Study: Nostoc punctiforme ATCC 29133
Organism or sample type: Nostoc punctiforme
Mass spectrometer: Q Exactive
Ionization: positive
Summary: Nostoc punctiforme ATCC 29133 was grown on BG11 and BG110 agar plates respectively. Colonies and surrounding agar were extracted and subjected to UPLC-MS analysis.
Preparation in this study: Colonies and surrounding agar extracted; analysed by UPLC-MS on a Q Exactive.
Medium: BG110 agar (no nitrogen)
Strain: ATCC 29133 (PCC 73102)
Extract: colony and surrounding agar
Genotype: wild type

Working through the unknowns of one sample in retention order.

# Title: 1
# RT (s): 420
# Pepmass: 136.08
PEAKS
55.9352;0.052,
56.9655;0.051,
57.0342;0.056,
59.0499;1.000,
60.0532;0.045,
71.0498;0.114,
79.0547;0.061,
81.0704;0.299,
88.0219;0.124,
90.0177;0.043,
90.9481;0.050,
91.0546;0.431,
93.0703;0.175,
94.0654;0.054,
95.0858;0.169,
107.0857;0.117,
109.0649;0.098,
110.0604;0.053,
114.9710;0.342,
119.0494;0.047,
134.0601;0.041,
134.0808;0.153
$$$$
Small ions: 59.0499 C3H7O+.

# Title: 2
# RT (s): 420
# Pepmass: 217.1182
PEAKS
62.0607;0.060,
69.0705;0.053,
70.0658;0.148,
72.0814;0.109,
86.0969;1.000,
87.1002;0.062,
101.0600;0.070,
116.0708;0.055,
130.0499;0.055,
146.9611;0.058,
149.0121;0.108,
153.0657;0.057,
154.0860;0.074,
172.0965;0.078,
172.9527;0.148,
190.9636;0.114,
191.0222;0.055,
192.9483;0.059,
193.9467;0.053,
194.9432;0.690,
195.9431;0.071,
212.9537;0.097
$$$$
Small ions: 130.0499 C5H8NO3+, 116.0708 C5H10NO2+, 101.0600 C5H9O2+, 86.0969 C5H12N+, 72.0814 C4H10N+, 70.0658 C4H8N+, 69.0705 C5H9+, 62.0607 C2H8NO+. Possible markers: 86.0969 (leucine or isoleucine immonium).

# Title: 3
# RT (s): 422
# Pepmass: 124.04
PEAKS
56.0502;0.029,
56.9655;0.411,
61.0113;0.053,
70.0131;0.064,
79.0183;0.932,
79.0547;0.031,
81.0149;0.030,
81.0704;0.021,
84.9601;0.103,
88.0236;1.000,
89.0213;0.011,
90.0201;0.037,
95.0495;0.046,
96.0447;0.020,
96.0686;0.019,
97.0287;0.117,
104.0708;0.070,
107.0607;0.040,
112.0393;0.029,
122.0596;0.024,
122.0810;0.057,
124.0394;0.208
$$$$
Small ions: 97.0287 C5H5O2+, 79.0183 C5H3O+.

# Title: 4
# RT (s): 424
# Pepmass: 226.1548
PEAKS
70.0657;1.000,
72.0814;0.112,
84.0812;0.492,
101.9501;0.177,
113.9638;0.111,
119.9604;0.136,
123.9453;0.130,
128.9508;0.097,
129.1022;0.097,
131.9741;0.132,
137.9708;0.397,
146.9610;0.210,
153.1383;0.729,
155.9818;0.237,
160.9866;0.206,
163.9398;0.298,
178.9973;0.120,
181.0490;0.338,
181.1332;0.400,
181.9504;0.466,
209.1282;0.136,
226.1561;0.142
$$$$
Small ions: 153.1383 C9H17N2+, 84.0812 C5H10N+, 72.0814 C4H10N+, 70.0657 C4H8N+. Possible markers: 84.0812 (lysine or pipecolate immonium), 70.0657 (proline immonium).

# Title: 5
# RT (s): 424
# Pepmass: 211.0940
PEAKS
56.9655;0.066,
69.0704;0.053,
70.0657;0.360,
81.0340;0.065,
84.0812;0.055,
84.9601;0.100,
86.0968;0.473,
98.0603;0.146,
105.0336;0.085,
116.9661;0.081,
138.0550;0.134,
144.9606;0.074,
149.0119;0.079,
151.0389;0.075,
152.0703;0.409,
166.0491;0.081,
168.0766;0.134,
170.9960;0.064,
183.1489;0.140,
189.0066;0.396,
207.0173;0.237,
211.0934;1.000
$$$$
Small ions: 168.0766 C7H10N3O2+, 69.0704 C5H9+.

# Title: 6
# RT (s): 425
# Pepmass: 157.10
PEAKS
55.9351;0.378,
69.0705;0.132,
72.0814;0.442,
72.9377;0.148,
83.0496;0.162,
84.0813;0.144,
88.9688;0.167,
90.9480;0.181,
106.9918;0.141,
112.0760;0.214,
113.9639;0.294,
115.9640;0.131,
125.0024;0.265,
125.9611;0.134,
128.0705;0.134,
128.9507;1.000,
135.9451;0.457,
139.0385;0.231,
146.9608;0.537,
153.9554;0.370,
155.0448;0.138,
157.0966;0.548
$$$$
Small ions: 69.0705 C5H9+.

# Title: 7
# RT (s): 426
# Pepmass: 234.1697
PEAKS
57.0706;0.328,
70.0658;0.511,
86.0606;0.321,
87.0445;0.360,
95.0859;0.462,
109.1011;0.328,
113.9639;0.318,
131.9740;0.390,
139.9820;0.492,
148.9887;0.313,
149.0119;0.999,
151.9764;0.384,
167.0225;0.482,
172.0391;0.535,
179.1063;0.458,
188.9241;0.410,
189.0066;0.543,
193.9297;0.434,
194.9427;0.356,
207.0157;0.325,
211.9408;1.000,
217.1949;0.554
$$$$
Small ions: 87.0445 C4H7O2+, 86.0606 C4H8NO+, 70.0658 C4H8N+, 57.0706 C4H9+. Possible markers: 70.0658 (proline immonium).

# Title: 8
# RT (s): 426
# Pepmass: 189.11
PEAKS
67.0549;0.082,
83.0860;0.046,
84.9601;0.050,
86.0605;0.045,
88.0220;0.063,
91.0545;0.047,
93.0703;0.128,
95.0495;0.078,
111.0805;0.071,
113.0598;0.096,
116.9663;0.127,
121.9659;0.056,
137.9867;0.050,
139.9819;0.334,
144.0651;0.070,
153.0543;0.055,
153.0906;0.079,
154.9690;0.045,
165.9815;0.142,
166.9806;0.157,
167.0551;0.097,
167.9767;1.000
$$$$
Small ions: 113.0598 C6H9O2+.

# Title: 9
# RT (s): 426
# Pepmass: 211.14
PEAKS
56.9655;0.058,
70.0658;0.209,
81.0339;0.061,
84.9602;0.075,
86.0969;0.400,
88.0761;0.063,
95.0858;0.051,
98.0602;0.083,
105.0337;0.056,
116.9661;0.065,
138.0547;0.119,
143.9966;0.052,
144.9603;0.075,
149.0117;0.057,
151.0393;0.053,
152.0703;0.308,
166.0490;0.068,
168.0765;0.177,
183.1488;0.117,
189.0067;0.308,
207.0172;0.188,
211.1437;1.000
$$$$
No confident match or formula.

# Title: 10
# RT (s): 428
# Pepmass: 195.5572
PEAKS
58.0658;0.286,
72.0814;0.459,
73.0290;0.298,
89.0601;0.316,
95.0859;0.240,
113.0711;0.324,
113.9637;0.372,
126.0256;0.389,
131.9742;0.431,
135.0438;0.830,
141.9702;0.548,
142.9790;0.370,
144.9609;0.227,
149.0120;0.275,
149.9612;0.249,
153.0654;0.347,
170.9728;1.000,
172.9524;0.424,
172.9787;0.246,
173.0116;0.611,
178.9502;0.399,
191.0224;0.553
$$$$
Unknown.

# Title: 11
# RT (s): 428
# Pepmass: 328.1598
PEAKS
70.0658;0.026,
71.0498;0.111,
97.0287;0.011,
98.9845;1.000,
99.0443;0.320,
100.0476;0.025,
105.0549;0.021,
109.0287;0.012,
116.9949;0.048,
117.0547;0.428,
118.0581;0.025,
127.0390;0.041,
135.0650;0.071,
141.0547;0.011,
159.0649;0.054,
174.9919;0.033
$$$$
Small ions: 117.0547 C5H9O3+, 99.0443 C5H7O2+, 71.0498 C4H7O+.

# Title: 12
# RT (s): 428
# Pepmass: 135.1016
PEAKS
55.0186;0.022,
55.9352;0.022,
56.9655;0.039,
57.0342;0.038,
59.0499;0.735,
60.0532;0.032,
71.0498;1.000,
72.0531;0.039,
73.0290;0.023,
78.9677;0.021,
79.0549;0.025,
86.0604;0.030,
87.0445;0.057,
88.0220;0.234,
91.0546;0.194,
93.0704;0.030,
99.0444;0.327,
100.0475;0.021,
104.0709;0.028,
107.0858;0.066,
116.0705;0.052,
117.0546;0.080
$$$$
Small ions: 59.0499 C3H7O+.

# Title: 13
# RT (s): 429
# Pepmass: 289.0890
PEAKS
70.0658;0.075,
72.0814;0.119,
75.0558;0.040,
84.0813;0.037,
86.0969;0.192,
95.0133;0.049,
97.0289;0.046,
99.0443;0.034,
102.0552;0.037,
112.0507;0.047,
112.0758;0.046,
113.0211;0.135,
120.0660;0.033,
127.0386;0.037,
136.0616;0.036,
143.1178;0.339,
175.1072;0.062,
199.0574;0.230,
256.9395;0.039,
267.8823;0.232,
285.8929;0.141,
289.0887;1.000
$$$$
Small ions: 112.0758 C6H10NO+, 112.0507 C4H6N3O+, 102.0552 C4H8NO2+, 99.0443 C5H7O2+, 97.0289 C5H5O2+, 95.0133 C5H3O2+, 86.0969 C5H12N+, 84.0813 C5H10N+, 75.0558 C2H7N2O+, 72.0814 C4H10N+, 70.0658 C4H8N+. Possible markers: 86.0969 (leucine or isoleucine immonium), 70.0658 (proline immonium).

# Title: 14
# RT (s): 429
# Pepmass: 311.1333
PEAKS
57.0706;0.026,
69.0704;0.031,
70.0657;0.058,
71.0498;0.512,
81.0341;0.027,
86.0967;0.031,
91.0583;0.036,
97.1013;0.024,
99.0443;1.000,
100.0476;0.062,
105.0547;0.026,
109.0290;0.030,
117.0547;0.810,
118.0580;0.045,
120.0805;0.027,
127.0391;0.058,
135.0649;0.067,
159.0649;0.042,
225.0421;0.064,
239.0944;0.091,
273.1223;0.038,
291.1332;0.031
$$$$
Small ions: 117.0547 C5H9O3+, 99.0443 C5H7O2+, 71.0498 C4H7O+, 70.0657 C4H8N+.

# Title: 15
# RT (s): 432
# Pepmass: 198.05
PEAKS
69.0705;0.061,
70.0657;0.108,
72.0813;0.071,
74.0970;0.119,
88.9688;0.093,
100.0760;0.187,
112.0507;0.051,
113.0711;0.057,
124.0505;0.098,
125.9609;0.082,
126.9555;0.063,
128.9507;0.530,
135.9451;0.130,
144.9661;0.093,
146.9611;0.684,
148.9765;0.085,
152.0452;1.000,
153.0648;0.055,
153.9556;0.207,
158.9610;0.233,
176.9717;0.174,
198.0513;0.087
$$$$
Small ions: 152.0452 C6H6N3O2+, 124.0505 C5H6N3O+, 112.0507 C4H6N3O+.

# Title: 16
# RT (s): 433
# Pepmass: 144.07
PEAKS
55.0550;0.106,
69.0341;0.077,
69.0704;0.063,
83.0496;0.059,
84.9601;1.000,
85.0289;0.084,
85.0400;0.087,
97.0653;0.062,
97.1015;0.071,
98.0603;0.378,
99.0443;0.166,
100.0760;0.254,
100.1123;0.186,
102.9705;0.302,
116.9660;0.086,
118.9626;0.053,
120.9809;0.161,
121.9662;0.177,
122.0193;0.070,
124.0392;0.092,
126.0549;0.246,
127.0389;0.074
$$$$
Small ions: 97.1015 C7H13+, 69.0704 C5H9+.

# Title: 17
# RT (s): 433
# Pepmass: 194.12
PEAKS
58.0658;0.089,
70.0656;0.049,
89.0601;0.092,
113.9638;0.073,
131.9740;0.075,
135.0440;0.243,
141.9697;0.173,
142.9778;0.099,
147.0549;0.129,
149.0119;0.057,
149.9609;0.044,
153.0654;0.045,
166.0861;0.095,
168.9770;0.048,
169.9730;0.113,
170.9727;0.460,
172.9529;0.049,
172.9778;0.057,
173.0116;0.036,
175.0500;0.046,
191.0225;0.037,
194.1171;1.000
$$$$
Small ions: 89.0601 C4H9O2+, 70.0656 C4H8N+, 58.0658 C3H8N+. Possible markers: 89.0601 (polyethylene glycol unit).

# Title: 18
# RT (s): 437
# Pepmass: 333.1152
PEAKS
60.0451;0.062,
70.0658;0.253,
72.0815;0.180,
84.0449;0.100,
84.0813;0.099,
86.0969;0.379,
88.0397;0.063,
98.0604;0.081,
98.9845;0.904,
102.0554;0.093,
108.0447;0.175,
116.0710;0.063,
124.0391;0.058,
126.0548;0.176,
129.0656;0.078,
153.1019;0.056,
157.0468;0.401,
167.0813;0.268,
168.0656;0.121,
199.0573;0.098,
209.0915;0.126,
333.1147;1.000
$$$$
Small ions: 129.0656 C5H9N2O2+, 116.0710 C5H10NO2+, 108.0447 C6H6NO+, 102.0554 C4H8NO2+, 98.0604 C5H8NO+, 88.0397 C3H6NO2+, 86.0969 C5H12N+, 84.0813 C5H10N+, 84.0449 C4H6NO+, 72.0815 C4H10N+, 70.0658 C4H8N+, 60.0451 C2H6NO+. Possible markers: 86.0969 (leucine or isoleucine immonium), 70.0658 (proline immonium).

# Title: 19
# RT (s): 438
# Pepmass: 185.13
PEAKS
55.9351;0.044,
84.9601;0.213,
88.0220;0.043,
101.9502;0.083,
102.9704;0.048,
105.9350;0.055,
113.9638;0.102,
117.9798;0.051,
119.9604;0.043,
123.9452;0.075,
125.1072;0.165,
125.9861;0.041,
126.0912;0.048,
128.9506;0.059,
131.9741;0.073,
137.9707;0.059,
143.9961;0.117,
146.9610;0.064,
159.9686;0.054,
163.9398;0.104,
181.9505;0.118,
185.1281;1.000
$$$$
Small ions: 125.1072 C7H13N2+.

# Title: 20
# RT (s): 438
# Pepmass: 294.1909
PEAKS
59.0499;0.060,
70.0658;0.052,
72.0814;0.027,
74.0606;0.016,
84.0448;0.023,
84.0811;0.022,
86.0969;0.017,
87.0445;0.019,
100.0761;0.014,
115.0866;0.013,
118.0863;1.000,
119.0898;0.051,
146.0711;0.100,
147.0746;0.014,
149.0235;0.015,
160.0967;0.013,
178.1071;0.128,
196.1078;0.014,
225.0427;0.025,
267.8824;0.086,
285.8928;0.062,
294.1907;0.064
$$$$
Small ions: 146.0711 C8H8N3+, 118.0863 C5H12NO2+, 70.0658 C4H8N+, 59.0499 C3H7O+.

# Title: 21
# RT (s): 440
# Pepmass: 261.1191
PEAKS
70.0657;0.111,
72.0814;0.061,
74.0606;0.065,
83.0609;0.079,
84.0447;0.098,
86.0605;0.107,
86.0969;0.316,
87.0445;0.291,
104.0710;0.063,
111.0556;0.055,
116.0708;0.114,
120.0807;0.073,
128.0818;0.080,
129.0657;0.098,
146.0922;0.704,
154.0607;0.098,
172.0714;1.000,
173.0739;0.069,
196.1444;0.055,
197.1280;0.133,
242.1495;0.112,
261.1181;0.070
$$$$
Small ions: 172.0714 C6H10N3O3+, 146.0922 C5H12N3O2+, 129.0657 C5H9N2O2+, 128.0818 C5H10N3O+, 120.0807 C8H10N+, 116.0708 C5H10NO2+, 111.0556 C5H7N2O+, 104.0710 C4H10NO2+, 86.0605 C4H8NO+, 84.0447 C4H6NO+, 83.0609 C4H7N2+, 74.0606 C3H8NO+, 72.0814 C4H10N+, 70.0657 C4H8N+.

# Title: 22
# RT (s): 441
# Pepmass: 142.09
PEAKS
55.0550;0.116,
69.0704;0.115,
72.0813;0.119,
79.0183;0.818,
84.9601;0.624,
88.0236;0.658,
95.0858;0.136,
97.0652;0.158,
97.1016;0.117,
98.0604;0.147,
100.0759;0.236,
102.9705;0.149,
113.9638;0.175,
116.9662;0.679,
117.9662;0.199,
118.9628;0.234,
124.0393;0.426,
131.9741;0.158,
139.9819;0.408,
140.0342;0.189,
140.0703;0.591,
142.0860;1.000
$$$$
Not annotated.
